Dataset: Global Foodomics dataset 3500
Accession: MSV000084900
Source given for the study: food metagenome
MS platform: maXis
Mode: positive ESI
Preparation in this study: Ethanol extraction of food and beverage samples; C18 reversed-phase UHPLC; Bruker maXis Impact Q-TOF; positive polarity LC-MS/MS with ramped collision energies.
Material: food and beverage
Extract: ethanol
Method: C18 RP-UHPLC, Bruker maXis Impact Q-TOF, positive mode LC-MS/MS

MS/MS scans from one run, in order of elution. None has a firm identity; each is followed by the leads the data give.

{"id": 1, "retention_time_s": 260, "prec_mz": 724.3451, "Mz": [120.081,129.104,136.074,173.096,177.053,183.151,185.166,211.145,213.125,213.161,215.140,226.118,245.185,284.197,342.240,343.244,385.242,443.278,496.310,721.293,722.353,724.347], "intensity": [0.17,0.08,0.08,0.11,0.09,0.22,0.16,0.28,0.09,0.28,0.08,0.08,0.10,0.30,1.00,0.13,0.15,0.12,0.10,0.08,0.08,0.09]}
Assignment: Fragments with one fitting formula: 120.081 C8H10N+. Possible markers: 120.081 (phenylalanine immonium). No formula scored well. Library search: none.

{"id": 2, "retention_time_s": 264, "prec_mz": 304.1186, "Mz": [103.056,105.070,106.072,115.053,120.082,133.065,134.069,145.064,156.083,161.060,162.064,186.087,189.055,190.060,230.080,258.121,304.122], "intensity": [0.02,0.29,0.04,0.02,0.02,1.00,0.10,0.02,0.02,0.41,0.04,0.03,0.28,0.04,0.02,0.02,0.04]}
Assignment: Ion formula probably C16H18NO5+. (p = 0.70).
Annotated peaks: 189.055 = C11H9O3+; 161.060 = C10H9O2+; 133.065 = C9H9O+; 105.070 = C8H9+

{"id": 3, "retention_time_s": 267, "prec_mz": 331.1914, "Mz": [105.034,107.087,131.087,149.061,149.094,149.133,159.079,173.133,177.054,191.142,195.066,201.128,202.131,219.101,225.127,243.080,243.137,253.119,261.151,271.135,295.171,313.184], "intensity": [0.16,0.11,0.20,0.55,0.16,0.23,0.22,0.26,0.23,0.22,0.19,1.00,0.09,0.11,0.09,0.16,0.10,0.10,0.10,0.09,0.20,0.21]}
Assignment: Likely formula C20H26O4 ([M+H]+, ion C20H27O4+). (p = 0.73).
Annotated peaks: 295.171 = C20H23O2+ loss of 2 H2O; 225.127 = C16H17O+; 219.101 = C13H15O3+; 201.128 = C14H17O+; 195.066 = C10H11O4+; 173.133 = C13H17+; 149.133 = C11H17+; 131.087 = C10H11+; 107.087 = C8H11+; 105.034 = C7H5O+

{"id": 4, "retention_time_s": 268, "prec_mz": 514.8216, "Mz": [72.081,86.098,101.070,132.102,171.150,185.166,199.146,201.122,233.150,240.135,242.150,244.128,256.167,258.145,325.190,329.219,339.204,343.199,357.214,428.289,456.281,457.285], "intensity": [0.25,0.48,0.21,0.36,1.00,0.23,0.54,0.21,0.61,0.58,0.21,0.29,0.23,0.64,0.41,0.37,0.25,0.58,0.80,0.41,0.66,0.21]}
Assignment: Fragments with one fitting formula: 171.150 C9H19N2O+, 132.102 C6H14NO2+, 72.081 C4H10N+. No formula scored well. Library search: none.

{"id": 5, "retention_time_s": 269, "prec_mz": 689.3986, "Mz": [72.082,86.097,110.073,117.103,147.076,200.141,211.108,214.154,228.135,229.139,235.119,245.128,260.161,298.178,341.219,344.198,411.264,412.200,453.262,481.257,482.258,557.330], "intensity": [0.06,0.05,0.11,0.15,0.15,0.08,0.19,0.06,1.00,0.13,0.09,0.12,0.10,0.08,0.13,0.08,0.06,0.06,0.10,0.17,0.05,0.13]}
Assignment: Fragments with one fitting formula: 147.076 C5H11N2O3+, 117.103 C5H13N2O+, 86.097 C5H12N+, 72.082 C4H10N+. No formula scored well. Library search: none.

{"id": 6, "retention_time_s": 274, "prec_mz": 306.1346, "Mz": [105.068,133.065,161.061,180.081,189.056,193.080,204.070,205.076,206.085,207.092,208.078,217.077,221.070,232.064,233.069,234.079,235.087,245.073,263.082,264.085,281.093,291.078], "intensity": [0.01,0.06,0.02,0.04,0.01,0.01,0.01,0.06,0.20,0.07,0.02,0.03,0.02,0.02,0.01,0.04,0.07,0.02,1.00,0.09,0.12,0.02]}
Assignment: Ion formula probably C16H20NO5+. Possibly formed in the source. Some main peaks are unassigned, so the spectrum may be mixed.

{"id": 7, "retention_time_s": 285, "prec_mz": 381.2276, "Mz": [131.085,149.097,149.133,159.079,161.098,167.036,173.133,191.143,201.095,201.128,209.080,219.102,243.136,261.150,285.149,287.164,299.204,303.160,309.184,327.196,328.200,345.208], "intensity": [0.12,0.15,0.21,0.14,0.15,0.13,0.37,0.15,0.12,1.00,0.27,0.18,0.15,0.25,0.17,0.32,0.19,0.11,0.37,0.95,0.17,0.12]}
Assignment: Ion formula probably C21H33O6+. (p = 0.53).
Annotated peaks: 345.208 = C21H29O4+ loss of 2 H2O; 327.196 = C21H27O3+ loss of 3 H2O; 309.184 = C21H25O2+ loss of H8O4; 303.160 = C18H23O4+ loss of C3H10O2; 287.164 = C18H23O3+ loss of C3H10O3; 285.149 = C18H21O3+ loss of C3H12O3; 261.150 = C16H21O3+; 219.102 = C13H15O3+; 201.128 = C14H17O+; 191.143 = C13H19O+; 173.133 = C13H17+; 149.133 = C11H17+; 149.097 = C10H13O+; 131.085 = C10H11+

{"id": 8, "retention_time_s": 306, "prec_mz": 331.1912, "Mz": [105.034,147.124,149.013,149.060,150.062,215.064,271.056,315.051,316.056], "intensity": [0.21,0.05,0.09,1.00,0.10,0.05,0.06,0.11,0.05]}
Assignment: Ion formula probably C20H27O4+. The call may need more than this one scan. (p = 0.53).
Annotated peaks: 149.060 = C9H9O2+; 105.034 = C7H5O+

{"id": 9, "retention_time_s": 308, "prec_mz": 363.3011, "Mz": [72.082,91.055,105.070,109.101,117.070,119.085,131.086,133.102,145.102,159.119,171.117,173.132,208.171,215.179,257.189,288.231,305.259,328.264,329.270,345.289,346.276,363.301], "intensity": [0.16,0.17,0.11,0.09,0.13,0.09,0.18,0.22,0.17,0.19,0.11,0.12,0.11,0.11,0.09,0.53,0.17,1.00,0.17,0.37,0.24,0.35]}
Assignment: A weak lead: FA 18:4;O amide of putrescine, C22H38N2O2, [M+H]+. (p = 0.74).
Annotated peaks: 363.301 = C22H39N2O2+ precursor; 346.276 = C22H36NO2+ loss of NH3; 328.264 = C22H34NO+ loss of H2O + NH3; 305.259 = C19H33N2O+ loss of C3H6O; 215.179 = C16H23+; 208.171 = C13H22NO+; 173.132 = C13H17+; 171.117 = C13H15+; 145.102 = C11H13+; 133.102 = C10H13+; 131.086 = C10H11+; 117.070 = C9H9+; 109.101 = C8H13+; 105.070 = C8H9+; 91.055 = C7H7+; 72.082 = C4H10N+

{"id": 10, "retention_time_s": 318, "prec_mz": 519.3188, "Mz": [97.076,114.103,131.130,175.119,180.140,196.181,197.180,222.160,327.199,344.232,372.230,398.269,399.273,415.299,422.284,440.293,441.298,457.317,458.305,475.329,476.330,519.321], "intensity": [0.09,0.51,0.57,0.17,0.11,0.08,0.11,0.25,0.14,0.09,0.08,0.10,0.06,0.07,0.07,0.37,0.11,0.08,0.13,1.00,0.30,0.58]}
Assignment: Losses from the precursor: CO2 to 475.329. Fragments with one fitting formula: 131.130 C5H15N4+, 114.103 C5H12N3+, 97.076 C5H9N2+. No formula scored well. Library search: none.

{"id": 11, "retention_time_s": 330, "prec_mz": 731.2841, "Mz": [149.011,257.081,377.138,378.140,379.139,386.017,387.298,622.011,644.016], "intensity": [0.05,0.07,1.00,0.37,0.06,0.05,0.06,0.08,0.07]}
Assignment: Ion formula probably C42H44NaO10+. Class: Coumarins and derivatives. (p = 0.87).
Annotated peaks: 257.081 = C15H13O4+

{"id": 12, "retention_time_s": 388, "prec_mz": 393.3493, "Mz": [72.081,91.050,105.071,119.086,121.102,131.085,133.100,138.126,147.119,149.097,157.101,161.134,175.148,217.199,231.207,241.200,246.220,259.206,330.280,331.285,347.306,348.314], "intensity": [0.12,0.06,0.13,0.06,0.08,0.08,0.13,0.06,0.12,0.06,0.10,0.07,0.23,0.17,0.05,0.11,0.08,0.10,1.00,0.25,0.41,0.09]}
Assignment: Ion formula probably C24H45N2O2+. (p = 0.61).
Annotated peaks: 347.306 = C22H39N2O+ loss of C2H6O; 330.280 = C22H36NO+ loss of C2H9NO; 231.207 = C12H27N2O2+; 175.148 = C13H19+; 157.101 = C12H13+; 149.097 = C10H13O+; 131.085 = C10H11+; 121.102 = C9H13+; 119.086 = C9H11+; 105.071 = C8H9+; 91.050 = C2H7N2O2+; 72.081 = C4H10N+

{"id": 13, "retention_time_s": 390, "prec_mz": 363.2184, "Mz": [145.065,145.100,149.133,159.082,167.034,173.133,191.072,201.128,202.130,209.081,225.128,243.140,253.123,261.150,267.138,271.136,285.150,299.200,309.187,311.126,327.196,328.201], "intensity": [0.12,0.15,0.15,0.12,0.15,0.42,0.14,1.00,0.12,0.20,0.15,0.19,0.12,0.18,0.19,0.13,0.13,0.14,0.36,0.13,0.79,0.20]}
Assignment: Likely formula C21H30O5 ([M+H]+, ion C21H31O5+). (p = 0.88).
Annotated peaks: 327.196 = C21H27O3+ loss of 2 H2O; 309.187 = C21H25O2+ loss of 3 H2O; 299.200 = C20H27O2+ loss of CH2O2 + H2O; 285.150 = C18H21O3+ loss of C3H10O2; 267.138 = C18H19O2+ loss of C3H12O3; 261.150 = C16H21O3+; 243.140 = C16H19O2+; 209.081 = C11H13O4+; 201.128 = C14H17O+; 173.133 = C13H17+; 167.034 = C8H7O4+; 159.082 = C11H11O+; 149.133 = C11H17+; 145.065 = C10H9O+
Candidates for C21H30O5 [M+H]+, with the chance of each: C=C(C)C1CC2(O)C(CC3C(=O)C(C(=O)CC(C)C)=C(O)C32O)C1(C)C (0.10); none of these (0.90)

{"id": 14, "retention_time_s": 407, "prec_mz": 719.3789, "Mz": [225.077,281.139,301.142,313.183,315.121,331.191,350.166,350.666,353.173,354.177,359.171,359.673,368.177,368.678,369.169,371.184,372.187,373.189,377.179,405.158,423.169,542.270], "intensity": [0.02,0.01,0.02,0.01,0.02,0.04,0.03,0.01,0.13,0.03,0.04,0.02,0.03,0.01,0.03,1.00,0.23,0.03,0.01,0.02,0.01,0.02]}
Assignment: Ion formula probably C40H56NaO10+. Class: Prenol lipids. (p = 0.88).
Annotated peaks: 371.184 = C20H28NaO5+; 359.171 = C17H27O8+; 353.173 = C20H26NaO4+

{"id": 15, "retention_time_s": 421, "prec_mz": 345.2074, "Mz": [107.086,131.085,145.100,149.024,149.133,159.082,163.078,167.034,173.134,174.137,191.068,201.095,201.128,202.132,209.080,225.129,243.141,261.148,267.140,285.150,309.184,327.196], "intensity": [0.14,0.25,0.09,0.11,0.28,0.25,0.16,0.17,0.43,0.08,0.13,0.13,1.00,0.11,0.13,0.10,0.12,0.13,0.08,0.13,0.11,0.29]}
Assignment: Likely formula C21H28O4 ([M+H]+, ion C21H29O4+). (p = 0.79).
Annotated peaks: 327.196 = C21H27O3+ loss of H2O; 309.184 = C21H25O2+ loss of 2 H2O; 285.150 = C18H21O3+ loss of C3H8O; 261.148 = C16H21O3+ loss of C5H8O; 201.128 = C14H17O+; 173.134 = C13H17+; 167.034 = C8H7O4+; 149.133 = C11H17+; 149.024 = C8H5O3+; 131.085 = C10H11+; 107.086 = C8H11+

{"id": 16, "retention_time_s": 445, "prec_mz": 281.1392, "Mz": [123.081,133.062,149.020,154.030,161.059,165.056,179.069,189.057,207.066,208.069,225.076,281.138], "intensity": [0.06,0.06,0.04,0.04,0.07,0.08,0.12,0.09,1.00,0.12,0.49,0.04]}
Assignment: Losses from the precursor: C4H8 to 225.076. Ranked ion formulas (unconfirmed): C15H21O5+ 0.55. The first would be C15H20O5 as [M+H]+. Under C15H21O5+: peaks explained: 225.076 C11H13O5+, 207.066 C11H11O4+, 123.081 C8H11O+. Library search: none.

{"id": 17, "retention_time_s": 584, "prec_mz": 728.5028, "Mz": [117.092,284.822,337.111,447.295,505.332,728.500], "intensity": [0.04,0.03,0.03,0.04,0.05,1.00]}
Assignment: Ion formula probably C40H73NO8P+. What was isolated is the M+2 isotope of that ion.
